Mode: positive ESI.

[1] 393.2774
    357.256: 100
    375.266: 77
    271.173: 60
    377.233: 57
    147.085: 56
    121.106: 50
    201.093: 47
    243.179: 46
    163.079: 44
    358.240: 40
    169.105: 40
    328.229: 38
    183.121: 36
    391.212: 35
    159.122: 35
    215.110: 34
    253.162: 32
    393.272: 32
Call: Losses from the precursor: H2O to 375.266, H2O + NH3 to 358.240, 2 H2O to 357.256. Formula: undetermined. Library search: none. Elutes at 282 s.

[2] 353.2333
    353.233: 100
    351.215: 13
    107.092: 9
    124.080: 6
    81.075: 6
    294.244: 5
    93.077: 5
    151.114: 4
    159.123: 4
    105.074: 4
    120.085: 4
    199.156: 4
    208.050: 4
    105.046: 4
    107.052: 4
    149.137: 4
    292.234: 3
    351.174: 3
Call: Tentative composition C20H33O5+. This scan alone may not settle the call. Elutes at 280 s.

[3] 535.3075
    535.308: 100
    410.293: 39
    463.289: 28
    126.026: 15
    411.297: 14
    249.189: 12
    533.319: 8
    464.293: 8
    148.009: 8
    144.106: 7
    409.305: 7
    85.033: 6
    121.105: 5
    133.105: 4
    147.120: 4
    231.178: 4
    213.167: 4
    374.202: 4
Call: Main product ions: 463.289 C22H43N2O6S+, 249.189 C13H29O2S+. Tentative composition C25H47N2O8S+. Elutes at 279 s.
Ranked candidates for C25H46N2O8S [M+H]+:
  C[N+](C)(C)CC(CC(=O)[O-])OC(=O)CCCCCCCC=CCCCCCC(=O)NCCS(=O)(=O)O (in silico): 0.22
  other: 0.78

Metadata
Source: Mus musculus
Instrument: impact
Preparation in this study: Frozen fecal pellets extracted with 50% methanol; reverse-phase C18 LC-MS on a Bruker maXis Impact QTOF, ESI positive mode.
Latitude and longitude as deposited: 32.84 N, 117.26 W
Treatment: uninfected control
Extract: 50% methanol
Material: feces
Time: day 28 post-infection
Infection phase: post
Method: LC-MS C18 positive ESI, maXis Impact
Health: healthy
